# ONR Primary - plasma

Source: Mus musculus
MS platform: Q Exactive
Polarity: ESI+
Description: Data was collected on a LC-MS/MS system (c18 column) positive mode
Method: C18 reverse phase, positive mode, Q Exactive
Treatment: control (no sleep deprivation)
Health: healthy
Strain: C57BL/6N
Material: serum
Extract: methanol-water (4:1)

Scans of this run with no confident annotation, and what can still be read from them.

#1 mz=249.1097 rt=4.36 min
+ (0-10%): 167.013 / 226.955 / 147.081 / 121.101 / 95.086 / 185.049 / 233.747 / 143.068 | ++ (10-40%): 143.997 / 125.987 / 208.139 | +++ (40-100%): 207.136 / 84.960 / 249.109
Fragments with one fitting formula: 121.101 C9H13+, 95.086 C7H11+.

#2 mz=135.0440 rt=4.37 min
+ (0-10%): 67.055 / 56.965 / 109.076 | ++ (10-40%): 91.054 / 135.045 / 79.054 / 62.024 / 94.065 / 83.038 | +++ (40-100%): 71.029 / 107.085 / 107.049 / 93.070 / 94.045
Best ion formula, uncertain: C8H7O2+.

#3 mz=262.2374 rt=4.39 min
+ (0-10%): 74.060 [C3H8NO+] / 122.081 [C4H12NO3+] / 58.066 [C3H8N+] / 88.076 [C4H10NO+] / 175.028 / 56.050 [C3H6N+] / 57.070 [C4H9+] / 118.086 [C5H12NO2+] / 215.220 / 84.960 / 86.060 / 56.965 | +++ (40-100%): 262.238 [precursor] / 214.216 [C13H28NO+ (loss of CH4O2)]
Tentatively N,N-bis(2-hydroxyethyl)decan-1-amine oxide, CCCCCCCCCC[N+]([O-])(CCO)CCO or a related isomer (C14H31NO3, [M+H]+).
Structure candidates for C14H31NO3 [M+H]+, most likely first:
  N,N-bis(2-hydroxyethyl)decan-1-amine oxide, CCCCCCCCCC[N+]([O-])(CCO)CCO 63%
  not listed 37%

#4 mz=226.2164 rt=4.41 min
+ (0-10%): 57.070 [C4H9+] / 107.085 [C8H11+] / 67.055 [C5H7+] / 86.060 [C4H8NO+] | ++ (10-40%): 84.960 / 95.086 [C7H11+] / 100.076 [C5H10NO+] / 143.997 / 81.070 [C6H9+] / 162.008 / 69.070 [C5H9+] / 109.101 [C8H13+] / 93.070 [C7H9+] | +++ (40-100%): 226.216 [precursor]
Ion formula C14H28NO+; adduct and structure open. This ion alone may not settle the call.

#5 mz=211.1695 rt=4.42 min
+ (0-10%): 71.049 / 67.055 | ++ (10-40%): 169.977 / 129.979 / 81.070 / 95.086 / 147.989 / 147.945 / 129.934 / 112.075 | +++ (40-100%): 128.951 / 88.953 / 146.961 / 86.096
Fragments with one fitting formula: 95.086 C7H11+, 81.070 C6H9+, 71.049 C4H7O+, 67.055 C5H7+.

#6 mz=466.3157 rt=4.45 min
+ (0-10%): 320.258 [C20H34NO2+] / 303.252 / 109.119 / 70.024 / 120.982 / 85.028 [C4H5O2+] | +++ (40-100%): 466.316 [precursor] / 302.248 [C20H32NO+]
Best ion formula, uncertain: C26H44NO6+. A better scan would help confirm this.

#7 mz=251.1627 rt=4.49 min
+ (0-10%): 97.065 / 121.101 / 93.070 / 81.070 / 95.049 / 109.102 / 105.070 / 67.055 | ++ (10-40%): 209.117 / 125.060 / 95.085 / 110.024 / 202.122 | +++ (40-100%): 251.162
Mass differences fit C3H6 to 209.117. Fragments with one fitting formula: 125.060 C7H9O2+, 121.101 C9H13+, 109.102 C8H13+, 105.070 C8H9+, 97.065 C6H9O+, 95.085 C7H11+, 95.049 C6H7O+, 93.070 C7H9+, 81.070 C6H9+, 67.055 C5H7+.

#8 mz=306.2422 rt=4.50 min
+ (0-10%): 167.994 / 215.120 / 224.124 / 84.045 [C4H6NO+] / 242.135 / 81.070 [C6H9+] / 206.114 / 159.861 / 265.139 / 141.065 / 50.915 | ++ (10-40%): 288.232 [C19H30NO+ (loss of H2O)] | +++ (40-100%): 306.242 [precursor]
Best ion formula, uncertain: C19H32NO2+.

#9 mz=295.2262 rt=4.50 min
++ (10-40%): 133.101 [C10H13+] / 123.116 [C9H15+] / 105.070 [C8H9+] / 159.117 [C12H15+] / 119.085 [C9H11+] / 83.086 [C6H11+] / 111.081 [C7H11O+] / 107.086 [C8H11+] | +++ (40-100%): 277.213 / 95.086 [C7H11+] / 81.070 [C6H9+] / 109.101 [C8H13+] / 85.065 [C5H9O+] / 84.960
Ion formula C18H31O3+; adduct and structure open.

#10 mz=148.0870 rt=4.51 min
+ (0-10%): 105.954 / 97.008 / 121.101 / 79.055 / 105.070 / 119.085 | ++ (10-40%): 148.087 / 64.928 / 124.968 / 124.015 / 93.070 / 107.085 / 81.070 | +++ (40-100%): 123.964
Best ion formula, uncertain: C8H10N3+. This spectrum alone may not be enough to confirm it. Much of the strong signal is not assigned to this ion.

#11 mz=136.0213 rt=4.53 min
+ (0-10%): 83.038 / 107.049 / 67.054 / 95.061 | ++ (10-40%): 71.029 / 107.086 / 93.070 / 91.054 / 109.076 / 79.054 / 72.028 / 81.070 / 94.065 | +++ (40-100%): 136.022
Best ion formula, uncertain: C7H6NS+. This spectrum alone may not be enough to confirm it.

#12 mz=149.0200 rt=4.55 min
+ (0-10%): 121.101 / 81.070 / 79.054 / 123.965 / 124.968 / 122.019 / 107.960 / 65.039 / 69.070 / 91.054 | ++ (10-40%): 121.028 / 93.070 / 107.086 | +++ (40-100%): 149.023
Fragments with one fitting formula: 65.039 C5H5+.

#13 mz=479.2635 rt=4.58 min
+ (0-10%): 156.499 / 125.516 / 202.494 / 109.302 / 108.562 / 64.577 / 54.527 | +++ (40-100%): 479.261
Best ion formula, uncertain: C24H40NaO8+. A better scan would help confirm this.

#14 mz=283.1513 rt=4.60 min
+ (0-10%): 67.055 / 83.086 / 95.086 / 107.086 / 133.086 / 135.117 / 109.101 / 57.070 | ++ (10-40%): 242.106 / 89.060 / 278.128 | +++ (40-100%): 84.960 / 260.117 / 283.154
Fragments with one fitting formula: 107.086 C8H11+, 95.086 C7H11+, 89.060 C4H9O2+, 83.086 C6H11+, 67.055 C5H7+.

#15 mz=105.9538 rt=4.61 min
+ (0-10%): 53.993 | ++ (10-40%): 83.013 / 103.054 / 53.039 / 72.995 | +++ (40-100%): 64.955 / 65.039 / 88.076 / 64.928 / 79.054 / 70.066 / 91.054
Likely inorganic or metal-containing ion. A better scan would help confirm this.

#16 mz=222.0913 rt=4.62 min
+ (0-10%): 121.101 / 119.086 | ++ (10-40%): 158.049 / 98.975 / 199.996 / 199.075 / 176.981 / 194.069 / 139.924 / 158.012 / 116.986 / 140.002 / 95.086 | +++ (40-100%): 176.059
Fragments with one fitting formula: 95.086 C7H11+.

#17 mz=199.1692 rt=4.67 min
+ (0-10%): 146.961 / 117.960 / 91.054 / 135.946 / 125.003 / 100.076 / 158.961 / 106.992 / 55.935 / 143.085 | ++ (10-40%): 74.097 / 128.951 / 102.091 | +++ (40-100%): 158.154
C12H23O2+; most likely C12H22O2 as [M+H]+. No structure assigned. Much of the strong signal is not assigned to this ion.

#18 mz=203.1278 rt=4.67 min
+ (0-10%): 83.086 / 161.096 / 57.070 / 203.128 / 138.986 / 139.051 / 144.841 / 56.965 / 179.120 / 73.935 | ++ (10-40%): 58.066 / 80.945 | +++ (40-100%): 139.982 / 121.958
Best ion formula, uncertain: C10H19O4+. This spectrum alone may not be enough to confirm it. Much of the strong signal is not assigned to this ion.

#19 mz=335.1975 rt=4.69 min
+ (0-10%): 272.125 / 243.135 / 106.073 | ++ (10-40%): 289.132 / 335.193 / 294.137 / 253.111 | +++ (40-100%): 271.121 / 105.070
Ion formula C19H23N6+; adduct and structure open. A better scan would help confirm this.

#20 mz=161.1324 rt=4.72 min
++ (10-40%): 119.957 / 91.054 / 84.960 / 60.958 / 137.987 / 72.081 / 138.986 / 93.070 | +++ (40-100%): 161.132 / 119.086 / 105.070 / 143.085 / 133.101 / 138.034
Ion formula C12H17+; adduct and structure open.

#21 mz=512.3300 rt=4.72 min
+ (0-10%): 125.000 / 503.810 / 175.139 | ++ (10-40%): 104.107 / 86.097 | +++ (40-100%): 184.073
Fragments with one fitting formula: 104.107 C5H14NO+, 86.097 C5H12N+. Possible markers: 104.107 (choline).

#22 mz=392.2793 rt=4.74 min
+ (0-10%): 222.149 [C13H20NO2+] / 324.819 / 149.023 [C8H5O3+] / 376.216 / 191.861 / 74.009 / 58.898 | ++ (10-40%): 190.123 [C12H16NO+] | +++ (40-100%): 392.280 [precursor]
Best ion formula, uncertain: C23H38NO4+. A better scan would help confirm this.

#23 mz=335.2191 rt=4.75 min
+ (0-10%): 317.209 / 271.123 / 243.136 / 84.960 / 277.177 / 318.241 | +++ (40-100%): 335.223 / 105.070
Candidate ion formulas, none certain: C18H32NaO4+ 0.15. Fragments with one fitting formula: 105.070 C8H9+.

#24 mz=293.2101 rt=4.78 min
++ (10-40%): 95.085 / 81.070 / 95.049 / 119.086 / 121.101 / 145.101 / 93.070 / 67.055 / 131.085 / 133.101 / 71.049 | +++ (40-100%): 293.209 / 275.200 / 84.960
Mass differences fit H2O to 275.200. Fragments with one fitting formula: 145.101 C11H13+, 133.101 C10H13+, 131.085 C10H11+, 121.101 C9H13+, 119.086 C9H11+, 95.085 C7H11+, 95.049 C6H7O+, 93.070 C7H9+, 81.070 C6H9+, 71.049 C4H7O+, 67.055 C5H7+.

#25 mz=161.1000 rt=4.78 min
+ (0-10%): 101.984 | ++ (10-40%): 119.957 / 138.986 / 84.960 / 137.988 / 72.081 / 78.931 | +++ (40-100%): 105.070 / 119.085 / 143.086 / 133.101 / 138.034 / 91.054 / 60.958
Unknown.

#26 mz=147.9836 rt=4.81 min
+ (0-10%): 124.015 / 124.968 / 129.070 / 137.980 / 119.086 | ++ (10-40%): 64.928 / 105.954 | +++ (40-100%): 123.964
Likely inorganic or metal-containing ion.

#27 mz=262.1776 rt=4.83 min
+ (0-10%): 121.101 [C9H13+] / 107.085 [C8H11+] / 93.070 [C7H9+] / 135.117 [C10H15+] / 79.054 [C6H7+] / 198.042 / 81.070 [C6H9+] / 157.017 / 84.960 / 67.055 [C5H7+] / 56.965 / 199.064 | ++ (10-40%): 175.028 | +++ (40-100%): 262.178 [precursor]
Ion formula C14H25NNaO2+; adduct and structure open. This ion alone may not settle the call.

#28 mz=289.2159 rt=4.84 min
+ (0-10%): 84.960 / 90.977 / 83.049 [C5H7O+] / 93.070 / 123.080 / 95.085 / 81.070 | ++ (10-40%): 242.907 / 267.058 / 253.195 [C19H25+ (loss of 2 H2O)] / 224.897 | +++ (40-100%): 97.065 [C6H9O+] / 289.215 [precursor] / 109.065 [C7H9O+]
Tentatively Testosterone, CC12CCC(=O)C=C1CCC1C2CCC2(C)C(O)CCC12 (C19H28O2, [M+H]+). Likely class: Steroids and steroid derivatives.
Structure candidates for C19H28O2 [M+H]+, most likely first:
  Testosterone, CC12CCC(=O)C=C1CCC1C2CCC2(C)C(O)CCC12 61%
  CC1CC2C(CCC3=CC(=O)CCC32C)C2CCC(O)C12 4%
  not listed 35%

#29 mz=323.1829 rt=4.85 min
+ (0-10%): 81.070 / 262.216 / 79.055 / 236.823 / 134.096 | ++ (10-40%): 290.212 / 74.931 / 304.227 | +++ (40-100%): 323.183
Best ion formula, uncertain: C16H28NaO5+. This ion alone may not settle the call.
